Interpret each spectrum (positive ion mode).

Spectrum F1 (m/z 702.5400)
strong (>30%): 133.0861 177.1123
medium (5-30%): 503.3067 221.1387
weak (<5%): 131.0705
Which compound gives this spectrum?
Tentative composition C35H76NO12+. RT = 434 s.
Possible structures for C35H72O12 [M+NH4]+ (probability): CCCCCCCCCCCCCOCCOCCOCCOCCOCCOCCOCCOCCOCCOCCOCCO (23%) | CCCCCCCCCCCC(C)OCCOCCOCCOCCOCCOCCOCCOCCOCCOCCOCCO (in silico) (3%) | other (74%)
Peaks: m/z 503.3067 C22H47O12+ (loss of C13H29N) | m/z 221.1387 C10H21O5+ | m/z 177.1123 C8H17O4+ | m/z 133.0861 C6H13O3+ | m/z 131.0705 C6H11O3+

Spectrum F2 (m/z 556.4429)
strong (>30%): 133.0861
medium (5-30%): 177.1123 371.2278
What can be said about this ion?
Tentatively Octaethylene glycol monododecyl ether, CCCCCCCCCCCCOCCOCCOCCOCCOCCOCCOCCOCCO or a related isomer (C28H58O9, [M+NH4]+). RT = 420 s.
Possible structures for C28H58O9 [M+NH4]+ (probability): Octaethylene glycol monododecyl ether, CCCCCCCCCCCCOCCOCCOCCOCCOCCOCCOCCOCCO (68%) | other (32%)
Peaks: m/z 371.2278 C16H35O9+ (loss of C12H27N) | m/z 177.1123 C8H17O4+ | m/z 133.0861 C6H13O3+

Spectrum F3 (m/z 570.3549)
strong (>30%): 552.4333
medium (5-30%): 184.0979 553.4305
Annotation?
The ion is C30H53NO7P+. This scan alone may not settle the call. Much of the strong signal is not assigned to this ion. RT = 416 s

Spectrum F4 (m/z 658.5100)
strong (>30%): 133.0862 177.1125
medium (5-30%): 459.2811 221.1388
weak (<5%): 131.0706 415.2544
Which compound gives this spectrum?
Likely formula C33H68O11 ([M+NH4]+, ion C33H72NO11+). RT = 440 s.
Possible structures for C33H68O11 [M+NH4]+ (probability): CCCCCCCCCCCC(C)OCCOCCOCCOCCOCCOCCOCCOCCOCCOCCO (13%) | C13-Alcohol-10-ethoxylate, CCCCCCCCCCCCCOCCOCCOCCOCCOCCOCCOCCOCCOCCOCCO (11%) | other (76%)
Peaks: m/z 459.2811 C20H43O11+ (loss of C13H29N) | m/z 415.2544 C18H39O10+ | m/z 221.1388 C10H21O5+ | m/z 177.1125 C8H17O4+ | m/z 133.0862 C6H13O3+ | m/z 131.0706 C6H11O3+

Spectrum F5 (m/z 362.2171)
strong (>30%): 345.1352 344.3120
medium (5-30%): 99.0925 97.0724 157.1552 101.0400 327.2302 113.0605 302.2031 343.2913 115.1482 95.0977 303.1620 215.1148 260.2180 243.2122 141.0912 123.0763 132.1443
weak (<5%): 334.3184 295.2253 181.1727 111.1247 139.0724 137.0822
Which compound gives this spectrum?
The ion is C17H32NO7+. This scan alone may not settle the call. RT = 431 s

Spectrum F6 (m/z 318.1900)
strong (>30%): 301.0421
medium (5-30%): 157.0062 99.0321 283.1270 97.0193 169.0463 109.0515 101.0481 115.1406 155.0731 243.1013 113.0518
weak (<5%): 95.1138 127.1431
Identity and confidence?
The ion is C15H28NO6+. This scan alone may not settle the call. Much of the strong signal is not assigned to this ion. RT = 439 s

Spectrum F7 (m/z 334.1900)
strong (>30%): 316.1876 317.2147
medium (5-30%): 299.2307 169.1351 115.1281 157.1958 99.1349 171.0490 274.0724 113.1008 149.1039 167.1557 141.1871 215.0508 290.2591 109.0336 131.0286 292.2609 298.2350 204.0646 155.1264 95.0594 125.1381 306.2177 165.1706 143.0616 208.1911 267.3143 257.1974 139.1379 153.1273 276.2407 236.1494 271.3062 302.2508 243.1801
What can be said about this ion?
By mass alone: 157.1958 C11H25+, 153.1273 C10H17O+. RT = 430 s

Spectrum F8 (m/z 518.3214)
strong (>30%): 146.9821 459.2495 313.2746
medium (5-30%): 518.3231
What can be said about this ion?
A weak lead: LPC 16:0, C24H50NO7P, [M+Na]+. RT = 436 s.
Peaks: m/z 518.3231 C24H50NNaO7P+ precursor | m/z 459.2495 C21H41NaO7P+ (loss of C3H9N) | m/z 313.2746 C19H37O3+ | m/z 146.9821 C2H5NaO4P+

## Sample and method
Organism: Homo sapiens
MS platform: LTQ Velos ETD
Method: LC-MS/MS lipidomics, positive mode
Material: blood plasma
Data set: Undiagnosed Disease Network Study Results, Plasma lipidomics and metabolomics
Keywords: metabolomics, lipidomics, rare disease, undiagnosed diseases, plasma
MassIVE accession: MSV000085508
